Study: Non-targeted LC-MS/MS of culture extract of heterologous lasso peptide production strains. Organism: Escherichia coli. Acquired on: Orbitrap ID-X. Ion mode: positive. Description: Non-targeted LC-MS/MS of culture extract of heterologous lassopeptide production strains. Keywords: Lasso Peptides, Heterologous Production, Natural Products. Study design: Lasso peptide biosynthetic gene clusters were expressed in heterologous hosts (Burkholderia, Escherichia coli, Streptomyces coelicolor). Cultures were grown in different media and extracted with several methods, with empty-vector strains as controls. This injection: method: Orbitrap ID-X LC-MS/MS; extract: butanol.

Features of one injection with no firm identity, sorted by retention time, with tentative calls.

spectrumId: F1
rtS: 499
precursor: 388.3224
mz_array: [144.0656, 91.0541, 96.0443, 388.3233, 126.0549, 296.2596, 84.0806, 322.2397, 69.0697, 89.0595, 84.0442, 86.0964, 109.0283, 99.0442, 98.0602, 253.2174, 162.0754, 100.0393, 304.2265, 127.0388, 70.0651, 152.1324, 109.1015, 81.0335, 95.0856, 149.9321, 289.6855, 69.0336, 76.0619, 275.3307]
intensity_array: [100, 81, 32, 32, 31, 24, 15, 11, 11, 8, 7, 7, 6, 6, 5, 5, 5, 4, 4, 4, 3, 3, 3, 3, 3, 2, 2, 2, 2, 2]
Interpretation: Fragments with one fitting formula: 144.0656 C6H10NO3+, 126.0549 C6H8NO2+, 109.0283 C6H5O2+, 99.0442 C5H7O2+, 98.0602 C5H8NO+, 96.0443 C5H6NO+, 91.0541 C7H7+, 89.0595 C4H9O2+, 86.0964 C5H12N+, 84.0806 C5H10N+, 84.0442 C4H6NO+, 69.0697 C5H9+. Possible markers: 91.0541 (benzyl or tropylium), 84.0806 (lysine or pipecolate immonium).

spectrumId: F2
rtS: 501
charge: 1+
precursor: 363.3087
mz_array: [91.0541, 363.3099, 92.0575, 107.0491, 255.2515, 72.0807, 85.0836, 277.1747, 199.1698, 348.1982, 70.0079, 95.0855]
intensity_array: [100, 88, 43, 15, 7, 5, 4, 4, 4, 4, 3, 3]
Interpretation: Ion formula C23H40NO2+; adduct and structure open. What was isolated is the M+1 isotope of that ion.

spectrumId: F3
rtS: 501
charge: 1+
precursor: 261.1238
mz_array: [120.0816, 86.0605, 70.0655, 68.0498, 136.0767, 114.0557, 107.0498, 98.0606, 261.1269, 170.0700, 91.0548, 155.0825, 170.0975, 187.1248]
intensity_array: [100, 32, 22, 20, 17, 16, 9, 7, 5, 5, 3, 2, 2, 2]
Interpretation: [M+H]+ of C14H16N2O3: cyclo(tyrosyl-prolyl), O=C1NC(Cc2ccc(O)cc2)C(=O)N2CCCC12, or an isomer much like it. Likely class: Carboxylic acids and derivatives. This scan alone may not settle the call.
Candidates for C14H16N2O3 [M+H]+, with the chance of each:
  0.93 cyclo(tyrosyl-prolyl), O=C1NC(Cc2ccc(O)cc2)C(=O)N2CCCC12
  0.07 other
Assigned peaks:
  68.0498 C4H6N+
  70.0655 C4H8N+
  86.0605 C4H8NO+
  98.0606 C5H8NO+
  107.0498 C7H7O+
  114.0557 C5H8NO2+
  120.0816 C8H10N+

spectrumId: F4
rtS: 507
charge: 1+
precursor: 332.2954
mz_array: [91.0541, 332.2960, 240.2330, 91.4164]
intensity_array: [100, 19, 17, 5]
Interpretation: Ion formula C22H38NO+; adduct and structure open.
Assigned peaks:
  91.0541 C7H7+
  332.2960 precursor

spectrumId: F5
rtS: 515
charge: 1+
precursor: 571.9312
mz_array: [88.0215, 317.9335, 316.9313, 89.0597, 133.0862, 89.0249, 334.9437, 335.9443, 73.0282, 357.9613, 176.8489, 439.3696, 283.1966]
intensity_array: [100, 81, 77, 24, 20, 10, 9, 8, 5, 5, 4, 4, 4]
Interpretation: Fragments with one fitting formula: 133.0862 C6H13O3+, 89.0597 C4H9O2+, 73.0282 C3H5O2+. Possible markers: 133.0862 (polyethylene glycol unit), 89.0597 (polyethylene glycol unit).

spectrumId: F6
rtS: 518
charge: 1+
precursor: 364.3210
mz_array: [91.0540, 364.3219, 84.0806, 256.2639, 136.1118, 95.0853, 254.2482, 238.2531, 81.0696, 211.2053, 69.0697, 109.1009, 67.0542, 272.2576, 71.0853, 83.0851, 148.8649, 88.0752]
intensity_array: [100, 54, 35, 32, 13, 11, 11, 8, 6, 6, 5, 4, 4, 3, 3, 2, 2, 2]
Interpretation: Best ion formula, uncertain: C23H42NO2+.
Assigned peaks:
  69.0697 C5H9+
  81.0696 C6H9+
  84.0806 C5H10N+
  91.0540 C7H7+
  95.0853 C7H11+
  109.1009 C8H13+
  136.1118 C9H14N+
  211.2053 C14H27O+
  238.2531 C16H32N+
  254.2482 C16H32NO+
  256.2639 C16H34NO+
  364.3219 precursor

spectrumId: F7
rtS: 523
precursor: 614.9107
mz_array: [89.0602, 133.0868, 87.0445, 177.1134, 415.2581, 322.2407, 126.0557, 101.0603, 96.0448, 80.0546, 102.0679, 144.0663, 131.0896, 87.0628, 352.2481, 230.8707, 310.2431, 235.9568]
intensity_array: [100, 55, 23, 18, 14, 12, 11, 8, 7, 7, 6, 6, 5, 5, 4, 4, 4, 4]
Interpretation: Fragments with one fitting formula: 96.0448 C5H6NO+, 89.0602 C4H9O2+, 87.0445 C4H7O2+. Possible markers: 89.0602 (polyethylene glycol unit).

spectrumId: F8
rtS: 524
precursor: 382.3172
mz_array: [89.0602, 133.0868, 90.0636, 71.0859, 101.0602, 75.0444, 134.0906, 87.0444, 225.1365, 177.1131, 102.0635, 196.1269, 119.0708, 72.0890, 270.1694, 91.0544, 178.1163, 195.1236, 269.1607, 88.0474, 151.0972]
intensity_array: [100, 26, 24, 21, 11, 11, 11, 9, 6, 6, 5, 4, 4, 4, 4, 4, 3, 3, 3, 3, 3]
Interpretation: Fragments with one fitting formula: 89.0602 C4H9O2+, 87.0444 C4H7O2+, 75.0444 C3H7O2+, 71.0859 C5H11+. Possible markers: 89.0602 (polyethylene glycol unit).

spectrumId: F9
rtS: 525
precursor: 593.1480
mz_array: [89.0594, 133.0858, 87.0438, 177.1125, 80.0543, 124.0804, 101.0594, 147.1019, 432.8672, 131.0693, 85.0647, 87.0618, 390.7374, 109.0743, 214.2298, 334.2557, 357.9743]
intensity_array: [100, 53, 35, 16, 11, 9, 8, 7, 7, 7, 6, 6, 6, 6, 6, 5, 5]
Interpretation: Fragments with one fitting formula: 147.1019 C7H15O3+, 133.0858 C6H13O3+, 101.0594 C5H9O2+, 89.0594 C4H9O2+, 87.0438 C4H7O2+, 85.0647 C5H9O+. Possible markers: 133.0858 (polyethylene glycol unit), 89.0594 (polyethylene glycol unit).

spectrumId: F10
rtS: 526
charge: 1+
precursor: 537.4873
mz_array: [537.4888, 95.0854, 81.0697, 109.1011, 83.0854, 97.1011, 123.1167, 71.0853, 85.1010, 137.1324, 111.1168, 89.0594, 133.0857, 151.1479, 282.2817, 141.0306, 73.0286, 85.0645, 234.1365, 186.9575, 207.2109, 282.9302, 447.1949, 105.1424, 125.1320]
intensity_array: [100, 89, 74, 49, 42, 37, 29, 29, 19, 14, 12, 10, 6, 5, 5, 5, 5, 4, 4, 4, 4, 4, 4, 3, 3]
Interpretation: Tentative formulas, best first: C34H65O4+ 0.54. Under C34H65O4+: main product ions: 207.2109 C15H27+, 151.1479 C11H19+, 137.1324 C10H17+, 123.1167 C9H15+, 111.1168 C8H15+, 109.1011 C8H13+, 97.1011 C7H13+, 95.0854 C7H11+, 85.1010 C6H13+, 85.0645 C5H9O+, 83.0854 C6H11+, 81.0697 C6H9+, 73.0286 C3H5O2+, 71.0853 C5H11+.

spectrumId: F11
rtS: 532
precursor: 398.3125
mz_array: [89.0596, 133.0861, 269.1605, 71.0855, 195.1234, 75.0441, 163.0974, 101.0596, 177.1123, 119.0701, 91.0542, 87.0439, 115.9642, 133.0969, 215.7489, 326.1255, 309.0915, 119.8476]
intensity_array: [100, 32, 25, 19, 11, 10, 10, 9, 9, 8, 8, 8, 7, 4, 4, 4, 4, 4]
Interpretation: Fragments with one fitting formula: 163.0974 C8H11N4+, 133.0861 C6H13O3+, 119.0701 C5H11O3+, 101.0596 C5H9O2+, 91.0542 C7H7+, 89.0596 C4H9O2+, 87.0439 C4H7O2+, 75.0441 C3H7O2+, 71.0855 C5H11+. Possible markers: 133.0861 (polyethylene glycol unit), 89.0596 (polyethylene glycol unit).

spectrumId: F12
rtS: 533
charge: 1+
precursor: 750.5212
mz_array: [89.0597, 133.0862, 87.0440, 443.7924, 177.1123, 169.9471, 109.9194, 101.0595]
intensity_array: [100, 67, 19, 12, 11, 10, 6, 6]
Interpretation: Fragments with one fitting formula: 133.0862 C6H13O3+, 101.0595 C5H9O2+, 89.0597 C4H9O2+, 87.0440 C4H7O2+. Possible markers: 133.0862 (polyethylene glycol unit), 89.0597 (polyethylene glycol unit).

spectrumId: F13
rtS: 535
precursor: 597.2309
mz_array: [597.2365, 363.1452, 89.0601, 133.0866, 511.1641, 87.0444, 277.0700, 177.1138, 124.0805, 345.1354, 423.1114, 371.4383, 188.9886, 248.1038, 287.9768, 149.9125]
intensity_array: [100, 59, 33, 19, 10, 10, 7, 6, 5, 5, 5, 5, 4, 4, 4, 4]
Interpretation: Fragments with one fitting formula: 89.0601 C4H9O2+, 87.0444 C4H7O2+. Possible markers: 89.0601 (polyethylene glycol unit).

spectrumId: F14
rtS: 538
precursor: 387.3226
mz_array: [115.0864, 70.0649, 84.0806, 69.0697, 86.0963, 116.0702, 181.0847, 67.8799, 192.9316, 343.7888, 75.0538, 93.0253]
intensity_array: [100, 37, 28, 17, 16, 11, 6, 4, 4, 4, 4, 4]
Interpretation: Ion C21H43N2O4+, likely [M+H]+ of C21H42N2O4; structure open.
Assigned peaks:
  69.0697 C5H9+
  70.0649 C4H8N+
  84.0806 C5H10N+
  86.0963 C5H12N+
  115.0864 C5H11N2O+
  116.0702 C5H10NO2+

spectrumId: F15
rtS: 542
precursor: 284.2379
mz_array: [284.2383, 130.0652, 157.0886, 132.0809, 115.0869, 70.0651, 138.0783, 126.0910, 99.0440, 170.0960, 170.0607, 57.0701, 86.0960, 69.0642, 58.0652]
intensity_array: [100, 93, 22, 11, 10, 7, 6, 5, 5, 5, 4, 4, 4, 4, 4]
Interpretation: Ion C20H30N+, likely [M+H]+ of C20H29N; structure open.
Assigned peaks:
  57.0701 C4H9+
  58.0652 C3H8N+
  70.0651 C4H8N+
  86.0960 C5H12N+
  130.0652 C9H8N+
  132.0809 C9H10N+
  157.0886 C11H11N+•
  170.0960 C12H12N+
  284.2383 precursor

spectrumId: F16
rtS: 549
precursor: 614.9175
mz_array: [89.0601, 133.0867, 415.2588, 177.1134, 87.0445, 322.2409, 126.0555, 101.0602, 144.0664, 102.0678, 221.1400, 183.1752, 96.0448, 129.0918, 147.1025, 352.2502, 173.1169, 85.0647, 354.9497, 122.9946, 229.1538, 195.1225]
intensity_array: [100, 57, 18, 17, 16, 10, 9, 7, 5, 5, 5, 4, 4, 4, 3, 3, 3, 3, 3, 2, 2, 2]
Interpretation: Fragments with one fitting formula: 89.0601 C4H9O2+, 87.0445 C4H7O2+. Possible markers: 89.0601 (polyethylene glycol unit).
